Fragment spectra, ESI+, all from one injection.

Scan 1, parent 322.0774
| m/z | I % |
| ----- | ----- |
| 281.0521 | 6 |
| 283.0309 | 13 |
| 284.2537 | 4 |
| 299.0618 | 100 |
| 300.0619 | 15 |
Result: Likely siloxane background ion. Eluted at 2.6 min.

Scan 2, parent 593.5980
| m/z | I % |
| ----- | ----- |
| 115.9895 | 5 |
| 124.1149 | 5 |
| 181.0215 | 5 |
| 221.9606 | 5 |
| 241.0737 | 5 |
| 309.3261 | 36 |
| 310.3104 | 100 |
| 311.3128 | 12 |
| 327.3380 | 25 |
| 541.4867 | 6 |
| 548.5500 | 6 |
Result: [M+H]+ of C38H76N2O2; probably CCCCCCCCCCCCCCCCCC(=O)NCCNC(=O)CCCCCCCCCCCCCCCCC or a near isomer. Likely class: Fatty Acyls. Eluted at 2.7 min.
Assigned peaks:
m/z 327.3380 C20H43N2O+
m/z 310.3104 C20H40NO+
Candidates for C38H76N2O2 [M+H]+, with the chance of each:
CCCCCCCCCCCCCCCCCC(=O)NCCNC(=O)CCCCCCCCCCCCCCCCC (74%)
other (26%)

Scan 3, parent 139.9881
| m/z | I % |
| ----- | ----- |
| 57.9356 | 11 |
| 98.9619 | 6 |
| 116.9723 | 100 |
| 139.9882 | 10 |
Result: Likely inorganic or metal-containing ion. Eluted at 3.9 min.

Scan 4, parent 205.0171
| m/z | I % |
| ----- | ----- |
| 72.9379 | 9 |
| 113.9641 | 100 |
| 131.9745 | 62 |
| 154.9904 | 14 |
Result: Likely inorganic or metal-containing ion. Eluted at 2.4 min.

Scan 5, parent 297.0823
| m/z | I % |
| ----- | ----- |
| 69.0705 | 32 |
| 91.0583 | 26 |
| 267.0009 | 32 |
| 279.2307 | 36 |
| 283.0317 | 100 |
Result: Likely siloxane background ion. This scan alone may not settle the call. Eluted at 2.6 min.

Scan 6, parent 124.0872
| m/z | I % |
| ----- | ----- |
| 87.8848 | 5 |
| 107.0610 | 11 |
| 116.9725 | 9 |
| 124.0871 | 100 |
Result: Ion formula C6H10N3+; adduct and structure open. This scan alone may not settle the call. Eluted at 5.4 min.

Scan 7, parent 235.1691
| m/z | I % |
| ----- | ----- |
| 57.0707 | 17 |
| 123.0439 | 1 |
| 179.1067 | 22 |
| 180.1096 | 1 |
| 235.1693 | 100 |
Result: Tentatively 3,5-Ditert-butyl-4-hydroxybenzaldehyde, CC(C)(C)c1cc(C=O)cc(C(C)(C)C)c1O or a related isomer (C15H22O2, [M+H]+). Eluted at 2.5 min.
Assigned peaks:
m/z 235.1693 C15H23O2+ precursor
m/z 179.1067 C11H15O2+ (loss of C4H8)
m/z 123.0439 C7H7O2+
m/z 57.0707 C4H9+
Candidates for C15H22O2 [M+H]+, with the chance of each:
3,5-Ditert-butyl-4-hydroxybenzaldehyde, CC(C)(C)c1cc(C=O)cc(C(C)(C)C)c1O (44%)
3,5-Di-tert-butylsalicylaldehyde, CC(C)(C)c1cc(C=O)c(O)c(C(C)(C)C)c1 (6%)
other (50%)

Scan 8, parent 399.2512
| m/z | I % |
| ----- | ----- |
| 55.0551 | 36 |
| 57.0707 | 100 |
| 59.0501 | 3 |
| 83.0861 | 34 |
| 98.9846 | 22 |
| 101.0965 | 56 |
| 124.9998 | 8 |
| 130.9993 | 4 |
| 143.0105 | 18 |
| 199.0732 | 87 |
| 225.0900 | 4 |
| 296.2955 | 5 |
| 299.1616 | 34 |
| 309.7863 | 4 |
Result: Tentatively Tri(butoxyethyl)phosphate, CCCCOCCOP(=O)(OCCOCCCC)OCCOCCCC (C18H39O7P, [M+H]+). Likely class: Organic phosphoric acids and derivatives. Eluted at 2.6 min.
Assigned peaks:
m/z 225.0900 C8H18O5P+
m/z 199.0732 C6H16O5P+
m/z 143.0105 C2H8O5P+
m/z 124.9998 C2H6O4P+
m/z 101.0965 C6H13O+
m/z 98.9846 H4O4P+
m/z 83.0861 C6H11+
m/z 57.0707 C4H9+
m/z 55.0551 C4H7+
Candidates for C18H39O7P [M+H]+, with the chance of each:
Tri(butoxyethyl)phosphate, CCCCOCCOP(=O)(OCCOCCCC)OCCOCCCC (57%)
other (43%)

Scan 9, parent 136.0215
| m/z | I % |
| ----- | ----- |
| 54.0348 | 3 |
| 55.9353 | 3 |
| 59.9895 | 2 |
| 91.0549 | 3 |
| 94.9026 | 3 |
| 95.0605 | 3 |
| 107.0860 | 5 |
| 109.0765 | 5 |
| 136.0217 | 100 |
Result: Best ion formula, uncertain: C7H6NS+. This scan alone may not settle the call. Eluted at 2.7 min.

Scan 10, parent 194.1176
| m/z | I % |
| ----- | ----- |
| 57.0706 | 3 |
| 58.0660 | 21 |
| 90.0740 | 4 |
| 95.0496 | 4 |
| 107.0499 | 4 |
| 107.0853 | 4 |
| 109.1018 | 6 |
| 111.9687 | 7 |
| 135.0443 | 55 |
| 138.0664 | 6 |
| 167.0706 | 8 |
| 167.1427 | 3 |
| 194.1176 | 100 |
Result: Tentatively (4-carboxyphenyl)methyl-trimethylazanium, C[N+](C)(C)Cc1ccc(C(=O)O)cc1 or a related isomer (C11H16NO2, [M]+). Eluted at 2.6 min.
Assigned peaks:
m/z 194.1176 C11H16NO2+ precursor
m/z 135.0443 C8H7O2+ (loss of C3H9N)
m/z 109.1018 C8H13+ (loss of C3H3NO2)
m/z 107.0853 C8H11+ (loss of C3H5NO2)
m/z 107.0499 C7H7O+ (loss of C4H9NO)
m/z 95.0496 C6H7O+ (loss of C5H9NO)
m/z 58.0660 C3H8N+
m/z 57.0706 C4H9+
Candidates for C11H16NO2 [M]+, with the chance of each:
(4-carboxyphenyl)methyl-trimethylazanium, C[N+](C)(C)Cc1ccc(C(=O)O)cc1 (34%)
(3-carboxyphenyl)methyl-trimethylazanium, C[N+](C)(C)Cc1cccc(C(=O)O)c1 (6%)
other (60%)

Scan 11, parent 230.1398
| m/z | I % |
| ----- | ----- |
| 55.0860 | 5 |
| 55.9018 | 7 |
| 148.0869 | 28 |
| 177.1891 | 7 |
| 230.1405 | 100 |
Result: Likely formula C12H15N5 ([M+H]+, ion C12H16N5+). This scan alone may not settle the call. Eluted at 5.7 min.
Assigned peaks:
m/z 230.1405 C12H16N5+ precursor
m/z 148.0869 C8H10N3+ (loss of C4H6N2)
Candidates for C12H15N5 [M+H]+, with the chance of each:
Cc1cc(Nc2cc(C)nc(C)n2)nc(C)n1 (29%)
other (71%)

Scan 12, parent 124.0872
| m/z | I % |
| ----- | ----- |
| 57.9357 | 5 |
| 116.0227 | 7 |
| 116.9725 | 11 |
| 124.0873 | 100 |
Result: Ion formula C6H10N3+; adduct and structure open. This scan alone may not settle the call. Eluted at 3.6 min.

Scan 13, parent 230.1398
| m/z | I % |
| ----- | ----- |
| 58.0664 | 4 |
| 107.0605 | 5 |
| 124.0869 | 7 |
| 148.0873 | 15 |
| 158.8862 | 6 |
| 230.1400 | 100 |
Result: Best ion formula, uncertain: C12H16N5+. Eluted at 2.6 min.
Assigned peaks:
m/z 230.1400 C12H16N5+ precursor
m/z 148.0873 C8H10N3+ (loss of C4H6N2)
m/z 124.0869 C6H10N3+
m/z 107.0605 C6H7N2+

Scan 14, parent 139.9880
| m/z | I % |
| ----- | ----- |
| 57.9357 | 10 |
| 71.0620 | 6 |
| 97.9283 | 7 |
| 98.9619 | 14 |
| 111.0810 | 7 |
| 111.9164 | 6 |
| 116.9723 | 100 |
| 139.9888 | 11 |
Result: Likely inorganic or metal-containing ion. Eluted at 2.9 min.

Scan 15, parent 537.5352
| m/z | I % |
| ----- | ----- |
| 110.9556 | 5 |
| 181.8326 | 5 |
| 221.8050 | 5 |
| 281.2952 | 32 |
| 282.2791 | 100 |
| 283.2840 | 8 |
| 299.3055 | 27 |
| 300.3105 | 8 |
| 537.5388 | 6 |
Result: Tentatively N-[2-(hexadecanoylamino)ethyl]hexadecanamide, CCCCCCCCCCCCCCCC(=O)NCCNC(=O)CCCCCCCCCCCCCCC or a related isomer (C34H68N2O2, [M+H]+). Likely class: Fatty Acyls. Eluted at 2.7 min.
Assigned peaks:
m/z 537.5388 C34H69N2O2+ precursor
m/z 282.2791 C18H36NO+
m/z 281.2952 C18H37N2+
Candidates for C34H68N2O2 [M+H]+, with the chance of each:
N-[2-(hexadecanoylamino)ethyl]hexadecanamide, CCCCCCCCCCCCCCCC(=O)NCCNC(=O)CCCCCCCCCCCCCCC (40%)
other (60%)

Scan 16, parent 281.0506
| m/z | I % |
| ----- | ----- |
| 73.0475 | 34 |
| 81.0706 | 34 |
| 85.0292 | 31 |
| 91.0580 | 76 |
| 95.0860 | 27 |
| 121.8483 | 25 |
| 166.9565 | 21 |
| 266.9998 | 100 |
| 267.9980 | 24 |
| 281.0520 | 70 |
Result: Low-mass fragments fit 85.0292 C4H5O2+. Eluted at 2.7 min.

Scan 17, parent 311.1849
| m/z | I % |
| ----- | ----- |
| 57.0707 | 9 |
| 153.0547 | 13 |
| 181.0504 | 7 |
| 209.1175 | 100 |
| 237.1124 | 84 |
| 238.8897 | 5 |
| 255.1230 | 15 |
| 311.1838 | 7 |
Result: Likely formula C17H26O5 ([M+H]+, ion C17H27O5+). Eluted at 2.4 min.
Assigned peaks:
m/z 311.1838 C17H27O5+ precursor
m/z 255.1230 C13H19O5+ (loss of C4H8)
m/z 237.1124 C13H17O4+ (loss of C4H10O)
m/z 209.1175 C12H17O3+
m/z 181.0504 C9H9O4+
m/z 153.0547 C8H9O3+
m/z 57.0707 C4H9+

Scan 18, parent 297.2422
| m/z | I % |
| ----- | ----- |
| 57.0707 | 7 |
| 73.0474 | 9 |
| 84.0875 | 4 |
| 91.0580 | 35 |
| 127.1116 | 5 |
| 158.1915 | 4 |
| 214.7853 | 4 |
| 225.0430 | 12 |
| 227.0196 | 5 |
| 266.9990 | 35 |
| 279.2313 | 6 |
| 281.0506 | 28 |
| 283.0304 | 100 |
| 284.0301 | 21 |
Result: Ion formula C18H33O3+; adduct and structure open. This scan alone may not settle the call. Much of the strong signal is not assigned to this ion. Eluted at 2.5 min.

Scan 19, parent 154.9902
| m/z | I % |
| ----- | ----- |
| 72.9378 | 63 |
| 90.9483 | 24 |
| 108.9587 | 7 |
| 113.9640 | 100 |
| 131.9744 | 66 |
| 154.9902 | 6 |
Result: Likely inorganic or metal-containing ion. Eluted at 2.5 min.

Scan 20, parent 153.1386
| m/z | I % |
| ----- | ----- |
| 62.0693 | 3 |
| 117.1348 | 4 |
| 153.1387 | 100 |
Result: Best ion formula, uncertain: C9H17N2+. This scan alone may not settle the call. Eluted at 5.7 min.

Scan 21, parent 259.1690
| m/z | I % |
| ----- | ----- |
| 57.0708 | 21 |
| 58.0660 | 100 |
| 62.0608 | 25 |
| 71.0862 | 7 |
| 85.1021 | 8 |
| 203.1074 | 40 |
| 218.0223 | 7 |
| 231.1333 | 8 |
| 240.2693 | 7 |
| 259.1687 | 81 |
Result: Best ion formula, uncertain: C17H23O2+. Another ion of the same compound would help confirm this. Eluted at 2.5 min.

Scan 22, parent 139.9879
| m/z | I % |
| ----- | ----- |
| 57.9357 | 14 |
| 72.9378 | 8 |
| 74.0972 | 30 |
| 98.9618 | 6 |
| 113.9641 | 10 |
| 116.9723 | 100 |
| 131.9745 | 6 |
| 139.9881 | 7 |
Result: Likely inorganic or metal-containing ion. Eluted at 2.4 min.

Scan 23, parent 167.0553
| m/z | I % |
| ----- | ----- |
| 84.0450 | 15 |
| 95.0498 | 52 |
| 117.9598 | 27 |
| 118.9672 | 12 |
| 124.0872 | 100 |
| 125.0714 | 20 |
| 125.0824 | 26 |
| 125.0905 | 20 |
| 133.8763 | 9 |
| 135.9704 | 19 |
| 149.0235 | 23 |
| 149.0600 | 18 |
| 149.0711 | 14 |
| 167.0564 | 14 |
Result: Low-mass fragments fit 84.0450 C4H6NO+. Often a marker: 84.0450 (glutamate or glutamine fragment); isomers are possible. Eluted at 2.6 min.

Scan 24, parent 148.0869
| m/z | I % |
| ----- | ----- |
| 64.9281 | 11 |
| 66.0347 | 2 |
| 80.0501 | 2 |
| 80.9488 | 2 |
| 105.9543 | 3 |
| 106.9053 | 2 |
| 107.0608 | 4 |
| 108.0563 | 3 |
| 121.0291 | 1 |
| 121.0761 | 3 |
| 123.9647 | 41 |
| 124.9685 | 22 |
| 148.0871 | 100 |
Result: Best ion formula, uncertain: C8H10N3+. Eluted at 5.8 min.

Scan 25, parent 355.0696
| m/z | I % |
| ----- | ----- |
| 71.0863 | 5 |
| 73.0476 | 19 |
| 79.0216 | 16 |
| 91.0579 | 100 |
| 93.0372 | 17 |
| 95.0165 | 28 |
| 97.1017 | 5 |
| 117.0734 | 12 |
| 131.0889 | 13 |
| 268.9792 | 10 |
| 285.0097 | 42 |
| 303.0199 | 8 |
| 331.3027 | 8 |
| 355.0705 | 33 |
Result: Low-mass fragments fit 97.1017 C7H13+, 71.0863 C5H11+. Eluted at 2.6 min.

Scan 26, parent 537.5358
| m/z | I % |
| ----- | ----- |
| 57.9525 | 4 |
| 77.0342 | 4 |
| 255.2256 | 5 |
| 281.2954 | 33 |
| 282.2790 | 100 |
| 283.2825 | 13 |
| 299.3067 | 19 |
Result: Ion formula C34H69N2O2+; adduct and structure open. Eluted at 5.3 min.

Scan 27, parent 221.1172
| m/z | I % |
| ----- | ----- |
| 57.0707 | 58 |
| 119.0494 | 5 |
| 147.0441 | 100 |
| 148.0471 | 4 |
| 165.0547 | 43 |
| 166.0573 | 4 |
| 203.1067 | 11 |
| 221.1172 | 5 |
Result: Tentatively 3-(3-tert-butyl-4-hydroxyphenyl)prop-2-enoic acid, CC(C)(C)c1cc(C=CC(=O)O)ccc1O or a related isomer (C13H16O3, [M+H]+). Likely class: Cinnamic acids and derivatives. Eluted at 2.5 min.
Assigned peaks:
m/z 221.1172 C13H17O3+ precursor
m/z 203.1067 C13H15O2+ (loss of H2O)
m/z 165.0547 C9H9O3+ (loss of C4H8)
m/z 147.0441 C9H7O2+ (loss of C4H10O)
m/z 119.0494 C8H7O+
m/z 57.0707 C4H9+
Candidates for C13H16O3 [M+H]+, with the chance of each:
3-(3-tert-butyl-4-hydroxyphenyl)prop-2-enoic acid, CC(C)(C)c1cc(C=CC(=O)O)ccc1O (32%)
3-(4-butoxyphenyl)prop-2-enoic acid, CCCCOc1ccc(C=CC(=O)O)cc1 (6%)
3-(5-tert-butyl-2-hydroxyphenyl)prop-2-enoic acid, CC(C)(C)c1ccc(O)c(C=CC(=O)O)c1 (5%)
3-[4-(2-methylpropoxy)phenyl]prop-2-enoic acid, CC(C)COc1ccc(C=CC(=O)O)cc1 (4%)
other (53%)

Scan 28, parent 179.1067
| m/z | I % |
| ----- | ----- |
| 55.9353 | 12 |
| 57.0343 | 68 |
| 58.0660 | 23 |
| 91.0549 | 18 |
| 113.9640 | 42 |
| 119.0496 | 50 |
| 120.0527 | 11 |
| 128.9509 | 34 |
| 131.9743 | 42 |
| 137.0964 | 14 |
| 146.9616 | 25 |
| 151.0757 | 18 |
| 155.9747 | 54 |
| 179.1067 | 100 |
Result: Likely formula C11H14O2 ([M+H]+, ion C11H15O2+). Eluted at 2.4 min.

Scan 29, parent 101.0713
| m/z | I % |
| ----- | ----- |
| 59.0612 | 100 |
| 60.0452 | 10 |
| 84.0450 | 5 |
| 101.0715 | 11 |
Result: Likely formula C4H8N2O ([M+H]+, ion C4H9N2O+). Likely class: Carboxylic acids and derivatives. Eluted at 5.8 min.
Assigned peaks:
m/z 101.0715 C4H9N2O+ precursor
m/z 84.0450 C4H6NO+ (loss of NH3)
m/z 60.0452 C2H6NO+ (loss of C2H3N)
m/z 59.0612 C2H7N2+ (loss of C2H2O)
Candidates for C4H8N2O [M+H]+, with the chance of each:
N-(1-aminoethylidene)acetamide, CC(=O)N=C(C)N (10%)
N-(methyliminomethyl)acetamide, CN=CNC(C)=O (5%)
other (85%)

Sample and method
Organism listed for the study: Rattus norvegicus
MS platform: Q Exactive
Study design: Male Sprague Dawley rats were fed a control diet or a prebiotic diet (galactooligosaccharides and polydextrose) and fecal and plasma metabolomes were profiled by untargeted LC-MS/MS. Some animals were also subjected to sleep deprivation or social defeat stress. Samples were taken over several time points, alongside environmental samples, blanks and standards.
Method: wash method
Dataset: ONR Primary - Stool and Plasma
Keywords: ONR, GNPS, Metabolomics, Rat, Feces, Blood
